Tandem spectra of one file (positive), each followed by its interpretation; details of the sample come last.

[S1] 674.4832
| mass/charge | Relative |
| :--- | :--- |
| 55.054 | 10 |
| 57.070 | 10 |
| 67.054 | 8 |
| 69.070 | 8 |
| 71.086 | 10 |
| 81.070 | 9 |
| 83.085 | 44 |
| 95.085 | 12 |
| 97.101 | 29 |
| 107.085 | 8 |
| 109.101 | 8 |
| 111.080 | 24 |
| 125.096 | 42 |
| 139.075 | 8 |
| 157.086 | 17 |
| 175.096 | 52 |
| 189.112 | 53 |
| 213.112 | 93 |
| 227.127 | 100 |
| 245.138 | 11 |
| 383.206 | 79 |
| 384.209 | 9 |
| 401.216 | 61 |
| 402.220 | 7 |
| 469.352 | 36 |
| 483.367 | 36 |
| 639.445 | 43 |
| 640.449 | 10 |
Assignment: Ion formula probably C36H68NO10+. RT = 8.9 min.
Peaks: m/z 639.445 C36H63O9+ loss of H2O + NH3; m/z 483.367 C28H51O6+ loss of C8H17NO4; m/z 469.352 C27H49O6+; m/z 401.216 C20H33O8+; m/z 245.138 C12H21O5+; m/z 227.127 C12H19O4+; m/z 213.112 C11H17O4+; m/z 189.112 C9H17O4+; m/z 175.096 C8H15O4+; m/z 157.086 C8H13O3+; m/z 139.075 C8H11O2+; m/z 111.080 C7H11O+; m/z 109.101 C8H13+; m/z 107.085 C8H11+; m/z 97.101 C7H13+; m/z 95.085 C7H11+; m/z 83.085 C6H11+; m/z 81.070 C6H9+; m/z 71.086 C5H11+; m/z 69.070 C5H9+; m/z 67.054 C5H7+; m/z 57.070 C4H9+; m/z 55.054 C4H7+

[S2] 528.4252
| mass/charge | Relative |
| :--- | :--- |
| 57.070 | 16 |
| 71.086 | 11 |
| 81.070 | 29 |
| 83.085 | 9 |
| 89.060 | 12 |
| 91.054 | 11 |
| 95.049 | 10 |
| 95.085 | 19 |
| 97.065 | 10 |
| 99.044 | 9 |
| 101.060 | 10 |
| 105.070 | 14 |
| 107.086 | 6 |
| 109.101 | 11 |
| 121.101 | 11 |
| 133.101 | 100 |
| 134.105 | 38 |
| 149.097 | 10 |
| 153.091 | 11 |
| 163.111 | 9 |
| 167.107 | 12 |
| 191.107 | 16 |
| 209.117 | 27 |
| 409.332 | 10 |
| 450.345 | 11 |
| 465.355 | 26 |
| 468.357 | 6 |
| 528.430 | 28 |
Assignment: Likely formula C30H54O6 ([M+NH4]+, ion C30H58NO6+). (p = 0.77). RT = 8.9 min.
Peaks: m/z 528.430 C30H58NO6+ precursor; m/z 465.355 C28H49O5+ loss of C2H9NO; m/z 209.117 C12H17O3+; m/z 191.107 C12H15O2+; m/z 167.107 C10H15O2+; m/z 163.111 C11H15O+; m/z 153.091 C9H13O2+; m/z 149.097 C10H13O+; m/z 133.101 C10H13+; m/z 121.101 C9H13+; m/z 109.101 C8H13+; m/z 107.086 C8H11+; m/z 105.070 C8H9+; m/z 101.060 C5H9O2+; m/z 99.044 C5H7O2+; m/z 97.065 C6H9O+; m/z 95.085 C7H11+; m/z 95.049 C6H7O+; m/z 91.054 C7H7+; m/z 83.085 C6H11+; m/z 81.070 C6H9+; m/z 71.086 C5H11+; m/z 57.070 C4H9+

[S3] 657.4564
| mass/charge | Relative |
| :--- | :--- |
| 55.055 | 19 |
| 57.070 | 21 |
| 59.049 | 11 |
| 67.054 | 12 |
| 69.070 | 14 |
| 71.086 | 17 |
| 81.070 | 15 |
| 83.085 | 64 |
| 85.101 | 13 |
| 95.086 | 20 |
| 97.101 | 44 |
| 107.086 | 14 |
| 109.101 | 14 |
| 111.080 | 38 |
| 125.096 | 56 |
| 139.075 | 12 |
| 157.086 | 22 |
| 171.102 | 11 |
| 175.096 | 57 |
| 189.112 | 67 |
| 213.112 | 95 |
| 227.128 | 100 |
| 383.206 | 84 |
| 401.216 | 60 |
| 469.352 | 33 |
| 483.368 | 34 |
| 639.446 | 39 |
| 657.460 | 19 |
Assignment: Ion formula probably C36H65O10+. RT = 8.9 min.
Peaks: m/z 657.460 C36H65O10+ precursor; m/z 639.446 C36H63O9+ loss of H2O; m/z 483.368 C28H51O6+ loss of C8H14O4; m/z 469.352 C27H49O6+ loss of C9H16O4; m/z 401.216 C20H33O8+; m/z 383.206 C20H31O7+; m/z 227.128 C12H19O4+; m/z 213.112 C11H17O4+; m/z 189.112 C9H17O4+; m/z 175.096 C8H15O4+; m/z 171.102 C9H15O3+; m/z 157.086 C8H13O3+; m/z 139.075 C8H11O2+; m/z 111.080 C7H11O+; m/z 109.101 C8H13+; m/z 107.086 C8H11+; m/z 97.101 C7H13+; m/z 95.086 C7H11+; m/z 85.101 C6H13+; m/z 83.085 C6H11+; m/z 81.070 C6H9+; m/z 71.086 C5H11+; m/z 69.070 C5H9+; m/z 67.054 C5H7+; m/z 59.049 C3H7O+; m/z 57.070 C4H9+; m/z 55.055 C4H7+

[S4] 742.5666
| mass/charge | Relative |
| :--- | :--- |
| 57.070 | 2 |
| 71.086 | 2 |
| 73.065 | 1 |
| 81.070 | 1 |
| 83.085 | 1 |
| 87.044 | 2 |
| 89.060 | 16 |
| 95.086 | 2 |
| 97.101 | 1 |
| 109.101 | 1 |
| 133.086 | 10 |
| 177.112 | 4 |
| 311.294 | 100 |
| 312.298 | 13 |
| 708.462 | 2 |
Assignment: Tentatively CCCCCCCCCCCCCCCCCC(=O)OCCOCCOCCOCCOCCOCCOCCOCCOCCOCCO or a related isomer (C38H76O12, [M+NH4]+). Likely class: Fatty Acyls. (p = 0.69). RT = 8.9 min.
Peaks: m/z 311.294 C20H39O2+; m/z 133.086 C6H13O3+; m/z 89.060 C4H9O2+
Possible structures for C38H76O12 [M+NH4]+ (probability): CCCCCCCCCCCCCCCCCC(=O)OCCOCCOCCOCCOCCOCCOCCOCCOCCOCCO, p=0.69; something else, p=0.31

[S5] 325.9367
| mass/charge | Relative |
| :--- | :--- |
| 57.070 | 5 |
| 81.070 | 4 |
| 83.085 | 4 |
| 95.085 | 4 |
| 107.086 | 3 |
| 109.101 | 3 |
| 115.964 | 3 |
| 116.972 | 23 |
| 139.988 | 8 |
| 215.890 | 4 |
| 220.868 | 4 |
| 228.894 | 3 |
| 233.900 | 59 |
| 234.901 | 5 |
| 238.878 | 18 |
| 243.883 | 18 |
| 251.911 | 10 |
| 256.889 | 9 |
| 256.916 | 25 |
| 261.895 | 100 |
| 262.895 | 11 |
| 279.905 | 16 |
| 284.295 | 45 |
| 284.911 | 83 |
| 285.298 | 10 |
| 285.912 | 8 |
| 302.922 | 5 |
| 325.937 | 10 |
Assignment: Likely inorganic or metal-containing ion. (p = 0.80). RT = 8.9 min

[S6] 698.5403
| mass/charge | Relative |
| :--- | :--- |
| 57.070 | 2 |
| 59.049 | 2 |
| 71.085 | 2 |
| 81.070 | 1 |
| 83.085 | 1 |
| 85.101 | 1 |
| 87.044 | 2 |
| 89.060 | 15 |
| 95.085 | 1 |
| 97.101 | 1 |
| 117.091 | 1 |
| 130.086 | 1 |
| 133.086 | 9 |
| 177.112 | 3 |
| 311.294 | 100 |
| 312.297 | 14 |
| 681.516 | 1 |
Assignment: [M+NH4]+ of C36H72O11; probably CCCCCCCCCCCCCCCCCC(=O)OCCOCCOCCOCCOCCOCCOCCOCCOCCO or a near isomer. Likely class: Fatty Acyls. (p = 0.74). RT = 8.9 min.
Peaks: m/z 311.294 C20H39O2+; m/z 133.086 C6H13O3+; m/z 89.060 C4H9O2+
Possible structures for C36H72O11 [M+NH4]+ (probability): CCCCCCCCCCCCCCCCCC(=O)OCCOCCOCCOCCOCCOCCOCCOCCOCCO, p=0.74; something else, p=0.26

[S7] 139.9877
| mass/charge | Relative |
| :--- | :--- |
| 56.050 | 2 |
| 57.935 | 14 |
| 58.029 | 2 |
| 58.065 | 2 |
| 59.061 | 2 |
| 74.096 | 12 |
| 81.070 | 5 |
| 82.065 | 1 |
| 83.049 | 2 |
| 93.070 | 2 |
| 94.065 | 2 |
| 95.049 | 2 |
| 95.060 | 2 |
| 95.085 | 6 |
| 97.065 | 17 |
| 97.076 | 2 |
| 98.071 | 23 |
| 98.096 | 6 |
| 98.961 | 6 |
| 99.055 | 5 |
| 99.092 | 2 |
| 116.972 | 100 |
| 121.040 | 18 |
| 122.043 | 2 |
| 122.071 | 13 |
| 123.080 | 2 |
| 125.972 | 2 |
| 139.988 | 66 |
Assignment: Likely inorganic or metal-containing ion. This scan alone may not settle the call. (p = 0.78). RT = 9.0 min

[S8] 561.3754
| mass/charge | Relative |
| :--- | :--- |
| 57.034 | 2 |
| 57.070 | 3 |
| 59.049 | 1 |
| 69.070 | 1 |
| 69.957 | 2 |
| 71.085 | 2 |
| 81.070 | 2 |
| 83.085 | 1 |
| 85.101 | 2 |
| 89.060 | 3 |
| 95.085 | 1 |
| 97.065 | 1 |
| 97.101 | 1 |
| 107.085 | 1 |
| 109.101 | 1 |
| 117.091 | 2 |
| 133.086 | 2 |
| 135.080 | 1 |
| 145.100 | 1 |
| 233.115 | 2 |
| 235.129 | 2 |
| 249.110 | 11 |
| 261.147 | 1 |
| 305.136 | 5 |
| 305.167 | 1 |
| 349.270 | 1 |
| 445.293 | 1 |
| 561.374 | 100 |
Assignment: Likely formula C31H54O7 ([M+Na]+, ion C31H54NaO7+). Likely class: Glycerolipids. This ion alone may not settle the call. (p = 0.85). RT = 9.0 min.
Peaks: m/z 561.374 C31H54NaO7+ precursor; m/z 445.293 C25H42NaO5+ loss of C6H12O2; m/z 305.136 C15H22NaO5+; m/z 249.110 C12H18NaO4+; m/z 233.115 C12H18NaO3+; m/z 145.100 C11H13+; m/z 135.080 C9H11O+; m/z 117.091 C6H13O2+; m/z 109.101 C8H13+; m/z 107.085 C8H11+; m/z 97.101 C7H13+; m/z 97.065 C6H9O+; m/z 95.085 C7H11+; m/z 85.101 C6H13+; m/z 83.085 C6H11+; m/z 81.070 C6H9+; m/z 71.085 C5H11+; m/z 69.070 C5H9+; m/z 59.049 C3H7O+; m/z 57.070 C4H9+; m/z 57.034 C3H5O+

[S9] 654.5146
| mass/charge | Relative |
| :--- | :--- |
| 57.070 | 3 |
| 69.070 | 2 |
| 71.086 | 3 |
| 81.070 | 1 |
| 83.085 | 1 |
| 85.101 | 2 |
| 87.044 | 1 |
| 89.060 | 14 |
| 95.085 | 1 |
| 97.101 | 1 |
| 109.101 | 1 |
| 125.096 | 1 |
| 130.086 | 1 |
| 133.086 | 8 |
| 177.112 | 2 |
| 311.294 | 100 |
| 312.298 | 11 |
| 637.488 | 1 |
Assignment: [M+NH4]+ of C34H68O10; probably CCCCCCCCCCCCCCCCCC(=O)OCCOCCOCCOCCOCCOCCOCCOCCO or a near isomer. Likely class: Fatty Acyls. (p = 0.73). RT = 9.0 min.
Peaks: m/z 311.294 C20H39O2+
Possible structures for C34H68O10 [M+NH4]+ (probability): CCCCCCCCCCCCCCCCCC(=O)OCCOCCOCCOCCOCCOCCOCCOCCO, p=0.73; something else, p=0.27

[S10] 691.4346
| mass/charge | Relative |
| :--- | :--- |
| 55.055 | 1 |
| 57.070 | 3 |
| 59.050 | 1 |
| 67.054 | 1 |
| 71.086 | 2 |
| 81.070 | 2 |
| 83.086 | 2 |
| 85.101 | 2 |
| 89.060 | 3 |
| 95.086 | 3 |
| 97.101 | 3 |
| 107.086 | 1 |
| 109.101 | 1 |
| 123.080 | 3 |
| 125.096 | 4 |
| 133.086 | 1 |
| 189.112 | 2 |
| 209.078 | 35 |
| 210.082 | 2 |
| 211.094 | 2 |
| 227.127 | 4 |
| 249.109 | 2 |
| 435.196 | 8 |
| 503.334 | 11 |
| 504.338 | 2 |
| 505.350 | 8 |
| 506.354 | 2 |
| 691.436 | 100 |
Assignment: Low-mass fragments fit 123.080 C8H11O+, 97.101 C7H13+, 95.086 C7H11+, 89.060 C4H9O2+, 81.070 C6H9+, 71.086 C5H11+, 57.070 C4H9+. RT = 9.0 min

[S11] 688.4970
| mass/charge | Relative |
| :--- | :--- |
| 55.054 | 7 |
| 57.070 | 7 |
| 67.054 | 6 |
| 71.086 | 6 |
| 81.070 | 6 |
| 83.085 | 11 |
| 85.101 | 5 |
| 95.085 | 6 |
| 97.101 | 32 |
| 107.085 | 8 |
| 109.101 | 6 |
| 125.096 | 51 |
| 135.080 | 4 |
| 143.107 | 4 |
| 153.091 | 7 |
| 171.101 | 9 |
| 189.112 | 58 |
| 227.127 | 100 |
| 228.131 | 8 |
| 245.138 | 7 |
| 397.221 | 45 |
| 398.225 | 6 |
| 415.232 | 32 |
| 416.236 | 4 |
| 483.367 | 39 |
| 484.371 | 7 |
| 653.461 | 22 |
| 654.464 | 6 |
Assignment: Ion formula probably C37H70NO10+. RT = 9.0 min.
Peaks: m/z 653.461 C37H65O9+ loss of H2O + NH3; m/z 483.367 C28H51O6+; m/z 415.232 C21H35O8+; m/z 245.138 C12H21O5+; m/z 227.127 C12H19O4+; m/z 189.112 C9H17O4+; m/z 171.101 C9H15O3+; m/z 153.091 C9H13O2+; m/z 135.080 C9H11O+; m/z 109.101 C8H13+; m/z 107.085 C8H11+; m/z 97.101 C7H13+; m/z 95.085 C7H11+; m/z 85.101 C6H13+; m/z 83.085 C6H11+; m/z 81.070 C6H9+; m/z 71.086 C5H11+; m/z 67.054 C5H7+; m/z 57.070 C4H9+; m/z 55.054 C4H7+

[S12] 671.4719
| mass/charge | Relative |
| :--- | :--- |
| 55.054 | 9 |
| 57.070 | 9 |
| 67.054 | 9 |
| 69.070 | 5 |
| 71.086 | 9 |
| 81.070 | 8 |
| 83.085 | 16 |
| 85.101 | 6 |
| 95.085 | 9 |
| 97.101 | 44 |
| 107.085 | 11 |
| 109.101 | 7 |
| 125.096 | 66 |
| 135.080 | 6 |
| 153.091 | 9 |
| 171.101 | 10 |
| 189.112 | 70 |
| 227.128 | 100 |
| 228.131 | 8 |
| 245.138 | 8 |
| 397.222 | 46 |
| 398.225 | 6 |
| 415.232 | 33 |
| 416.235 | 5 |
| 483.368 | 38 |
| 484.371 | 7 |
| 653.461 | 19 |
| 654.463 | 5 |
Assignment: Ion formula probably C37H67O10+. RT = 9.0 min.
Peaks: m/z 653.461 C37H65O9+ loss of H2O; m/z 483.368 C28H51O6+ loss of C9H16O4; m/z 415.232 C21H35O8+; m/z 397.222 C21H33O7+; m/z 245.138 C12H21O5+; m/z 227.128 C12H19O4+; m/z 189.112 C9H17O4+; m/z 171.101 C9H15O3+; m/z 153.091 C9H13O2+; m/z 135.080 C9H11O+; m/z 109.101 C8H13+; m/z 107.085 C8H11+; m/z 97.101 C7H13+; m/z 95.085 C7H11+; m/z 85.101 C6H13+; m/z 83.085 C6H11+; m/z 81.070 C6H9+; m/z 71.086 C5H11+; m/z 69.070 C5H9+; m/z 67.054 C5H7+; m/z 57.070 C4H9+; m/z 55.054 C4H7+

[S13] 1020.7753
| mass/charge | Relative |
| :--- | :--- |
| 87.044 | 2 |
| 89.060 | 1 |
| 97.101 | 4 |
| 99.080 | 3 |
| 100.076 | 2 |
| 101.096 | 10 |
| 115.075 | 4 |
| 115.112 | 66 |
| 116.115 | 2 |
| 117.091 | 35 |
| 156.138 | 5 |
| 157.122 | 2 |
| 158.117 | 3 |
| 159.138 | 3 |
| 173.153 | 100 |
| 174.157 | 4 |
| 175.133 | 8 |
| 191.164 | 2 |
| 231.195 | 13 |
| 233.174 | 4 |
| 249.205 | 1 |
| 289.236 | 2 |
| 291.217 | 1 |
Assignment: Ion formula probably C52H110NO17+. (p = 0.64). RT = 9.1 min.
Peaks: m/z 231.195 C13H27O3+; m/z 175.133 C9H19O3+; m/z 173.153 C10H21O2+; m/z 156.138 C9H18NO+; m/z 117.091 C6H13O2+; m/z 115.112 C7H15O+; m/z 101.096 C6H13O+; m/z 97.101 C7H13+
Possible structures for C52H106O17 [M+NH4]+ (probability): CCCCOCC(C)OCC(C)OCC(C)OCC(C)OCC(C)OCC(C)OCC(C)OCC(C)OCC(C)OCC(C)OCC(C)OCC(C)OCC(C)OCC(C)OCC(C)OCC(C)O, p=0.48; something else, p=0.52

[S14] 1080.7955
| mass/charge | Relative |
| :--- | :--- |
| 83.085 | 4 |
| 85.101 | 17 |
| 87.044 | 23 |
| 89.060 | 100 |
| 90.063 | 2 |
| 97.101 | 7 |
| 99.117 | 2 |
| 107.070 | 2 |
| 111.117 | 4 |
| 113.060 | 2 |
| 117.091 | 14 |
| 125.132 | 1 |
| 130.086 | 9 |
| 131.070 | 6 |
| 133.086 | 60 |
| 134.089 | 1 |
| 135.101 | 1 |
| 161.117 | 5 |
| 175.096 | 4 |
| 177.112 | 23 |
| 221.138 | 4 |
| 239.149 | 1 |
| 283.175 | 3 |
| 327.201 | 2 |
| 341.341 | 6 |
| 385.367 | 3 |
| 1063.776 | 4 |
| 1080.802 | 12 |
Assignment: Likely formula C54H110O19 ([M+NH4]+, ion C54H114NO19+). Likely class: Organooxygen compounds. (p = 0.87). RT = 9.1 min.
Peaks: m/z 1080.802 C54H114NO19+ precursor; m/z 341.341 C22H45O2+; m/z 221.138 C10H21O5+; m/z 177.112 C8H17O4+; m/z 175.096 C8H15O4+; m/z 161.117 C8H17O3+; m/z 133.086 C6H13O3+; m/z 131.070 C6H11O3+; m/z 117.091 C6H13O2+; m/z 111.117 C8H15+; m/z 97.101 C7H13+; m/z 89.060 C4H9O2+; m/z 87.044 C4H7O2+; m/z 85.101 C6H13+; m/z 83.085 C6H11+
Possible structures for C54H110O19 [M+NH4]+ (probability): CCCCCCCCCCCCCCCCCCOCCOCCOCCOCCOCCOCCOCCOCCOCCOCCOCCOCCOCCOCCOCCOCCOCCOCCO, p=0.48; something else, p=0.52

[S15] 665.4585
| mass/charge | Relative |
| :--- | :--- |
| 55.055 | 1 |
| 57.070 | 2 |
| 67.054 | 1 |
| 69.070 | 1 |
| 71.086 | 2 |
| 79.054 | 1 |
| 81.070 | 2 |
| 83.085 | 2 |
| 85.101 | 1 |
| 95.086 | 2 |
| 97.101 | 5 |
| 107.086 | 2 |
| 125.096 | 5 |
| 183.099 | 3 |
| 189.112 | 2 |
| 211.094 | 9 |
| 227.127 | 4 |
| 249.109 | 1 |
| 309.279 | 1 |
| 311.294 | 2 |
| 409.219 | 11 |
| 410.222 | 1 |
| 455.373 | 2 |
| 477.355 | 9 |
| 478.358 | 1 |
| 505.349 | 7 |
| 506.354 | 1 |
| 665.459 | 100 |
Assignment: Ion formula probably C36H66NaO9+. RT = 9.1 min.
Peaks: m/z 665.459 C36H66NaO9+ precursor; m/z 505.349 C28H50NaO6+ loss of C8H16O3; m/z 477.355 C27H50NaO5+ loss of C9H16O4; m/z 455.373 C27H51O5+; m/z 409.219 C20H34NaO7+; m/z 311.294 C20H39O2+; m/z 309.279 C20H37O2+; m/z 249.109 C12H18NaO4+; m/z 227.127 C12H19O4+; m/z 211.094 C9H16NaO4+; m/z 189.112 C9H17O4+; m/z 183.099 C8H16NaO3+; m/z 107.086 C8H11+; m/z 97.101 C7H13+; m/z 95.086 C7H11+; m/z 85.101 C6H13+; m/z 83.085 C6H11+; m/z 81.070 C6H9+; m/z 79.054 C6H7+; m/z 71.086 C5H11+; m/z 69.070 C5H9+; m/z 67.054 C5H7+; m/z 57.070 C4H9+; m/z 55.055 C4H7+

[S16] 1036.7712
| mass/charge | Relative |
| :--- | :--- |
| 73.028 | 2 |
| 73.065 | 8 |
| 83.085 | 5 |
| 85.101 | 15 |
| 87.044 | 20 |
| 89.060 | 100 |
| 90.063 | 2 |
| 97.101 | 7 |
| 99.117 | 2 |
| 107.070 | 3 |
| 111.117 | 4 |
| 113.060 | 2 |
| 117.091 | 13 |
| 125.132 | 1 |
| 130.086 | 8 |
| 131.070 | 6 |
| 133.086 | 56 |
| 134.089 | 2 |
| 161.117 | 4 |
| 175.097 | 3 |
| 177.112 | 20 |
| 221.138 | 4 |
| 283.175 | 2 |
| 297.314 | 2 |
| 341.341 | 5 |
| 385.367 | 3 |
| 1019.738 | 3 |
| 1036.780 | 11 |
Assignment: Likely formula C52H106O18 ([M+NH4]+, ion C52H110NO18+). (p = 0.84). RT = 9.1 min.
Peaks: m/z 1036.780 C52H110NO18+ precursor; m/z 341.341 C22H45O2+; m/z 177.112 C8H17O4+; m/z 133.086 C6H13O3+; m/z 131.070 C6H11O3+; m/z 117.091 C6H13O2+; m/z 111.117 C8H15+; m/z 97.101 C7H13+; m/z 89.060 C4H9O2+; m/z 87.044 C4H7O2+; m/z 85.101 C6H13+; m/z 83.085 C6H11+; m/z 73.065 C4H9O+
Possible structures for C52H106O18 [M+NH4]+ (probability): CCCCCCCCCCCCCCCCCCOCCOCCOCCOCCOCCOCCOCCOCCOCCOCCOCCOCCOCCOCCOCCOCCOCCO, p=0.48; something else, p=0.52

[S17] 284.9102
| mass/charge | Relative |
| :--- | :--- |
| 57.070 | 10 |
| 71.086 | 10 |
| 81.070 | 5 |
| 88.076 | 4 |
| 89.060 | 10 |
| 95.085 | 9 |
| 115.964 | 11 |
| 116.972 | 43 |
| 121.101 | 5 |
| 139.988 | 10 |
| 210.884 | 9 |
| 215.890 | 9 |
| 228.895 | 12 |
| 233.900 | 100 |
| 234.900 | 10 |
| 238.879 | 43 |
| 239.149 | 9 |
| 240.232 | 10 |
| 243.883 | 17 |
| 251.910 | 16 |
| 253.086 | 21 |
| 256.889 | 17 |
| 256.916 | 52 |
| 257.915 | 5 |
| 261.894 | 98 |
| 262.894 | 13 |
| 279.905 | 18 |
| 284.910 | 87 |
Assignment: Likely inorganic or metal-containing ion. (p = 0.80). RT = 9.1 min

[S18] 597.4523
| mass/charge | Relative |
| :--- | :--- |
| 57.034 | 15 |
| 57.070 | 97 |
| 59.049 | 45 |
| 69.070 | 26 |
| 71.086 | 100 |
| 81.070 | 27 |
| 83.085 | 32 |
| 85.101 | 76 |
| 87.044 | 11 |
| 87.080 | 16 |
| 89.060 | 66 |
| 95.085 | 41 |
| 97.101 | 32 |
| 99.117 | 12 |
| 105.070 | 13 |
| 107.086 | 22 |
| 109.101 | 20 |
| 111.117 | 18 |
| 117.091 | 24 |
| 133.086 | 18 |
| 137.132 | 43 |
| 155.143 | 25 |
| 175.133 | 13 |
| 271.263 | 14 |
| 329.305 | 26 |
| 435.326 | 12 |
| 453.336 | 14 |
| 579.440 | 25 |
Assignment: Ion formula probably C38H61O5+. This ion alone may not settle the call. (p = 0.81). RT = 9.2 min.
Peaks: m/z 579.440 C38H59O4+ loss of H2O; m/z 453.336 C30H45O3+ loss of C8H16O2; m/z 435.326 C30H43O2+ loss of C8H18O3; m/z 329.305 C20H41O3+; m/z 271.263 C17H35O2+; m/z 175.133 C9H19O3+; m/z 155.143 C10H19O+; m/z 137.132 C10H17+; m/z 117.091 C6H13O2+; m/z 111.117 C8H15+; m/z 109.101 C8H13+; m/z 107.086 C8H11+; m/z 105.070 C8H9+; m/z 99.117 C7H15+; m/z 97.101 C7H13+; m/z 95.085 C7H11+; m/z 87.080 C5H11O+; m/z 87.044 C4H7O2+; m/z 85.101 C6H13+; m/z 83.085 C6H11+; m/z 81.070 C6H9+; m/z 71.086 C5H11+; m/z 69.070 C5H9+; m/z 59.049 C3H7O+; m/z 57.070 C4H9+; m/z 57.034 C3H5O+

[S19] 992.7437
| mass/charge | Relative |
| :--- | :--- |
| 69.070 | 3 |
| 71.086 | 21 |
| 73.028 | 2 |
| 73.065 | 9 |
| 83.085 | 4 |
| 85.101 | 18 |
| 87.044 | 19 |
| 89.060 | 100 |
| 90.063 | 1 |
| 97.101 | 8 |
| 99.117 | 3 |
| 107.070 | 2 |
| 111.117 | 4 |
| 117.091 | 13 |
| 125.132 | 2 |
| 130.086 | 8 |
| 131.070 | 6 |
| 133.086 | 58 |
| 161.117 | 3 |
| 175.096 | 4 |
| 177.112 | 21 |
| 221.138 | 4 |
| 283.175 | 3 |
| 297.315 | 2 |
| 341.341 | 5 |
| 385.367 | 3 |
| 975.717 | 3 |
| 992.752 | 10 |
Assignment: Tentatively CCCCCCCCCCCCCCCCCCOCCOCCOCCOCCOCCOCCOCCOCCOCCOCCOCCOCCOCCOCCOCCOCCO or a related isomer (C50H102O17, [M+NH4]+). (p = 0.52). RT = 9.2 min.
Peaks: m/z 992.752 C50H106NO17+ precursor; m/z 341.341 C22H45O2+; m/z 177.112 C8H17O4+; m/z 133.086 C6H13O3+; m/z 131.070 C6H11O3+; m/z 117.091 C6H13O2+; m/z 111.117 C8H15+; m/z 97.101 C7H13+; m/z 89.060 C4H9O2+; m/z 87.044 C4H7O2+; m/z 85.101 C6H13+; m/z 83.085 C6H11+; m/z 73.065 C4H9O+; m/z 71.086 C5H11+
Possible structures for C50H102O17 [M+NH4]+ (probability): CCCCCCCCCCCCCCCCCCOCCOCCOCCOCCOCCOCCOCCOCCOCCOCCOCCOCCOCCOCCOCCOCCO, p=0.52; CC(C)CCCCCCCCCCCCCCCOCCOCCOCCOCCOCCOCCOCCOCCOCCOCCOCCOCCOCCOCCOCCOCCO, p=0.04; something else, p=0.44

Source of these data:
Source given for the study: built environment
Instrument: Q Exactive
Material: wood surface swab
Setting: teaching building
Method: C18 positive ESI Q Exactive Plus
Extract: 50% ethanol
Surface location: Table
Project: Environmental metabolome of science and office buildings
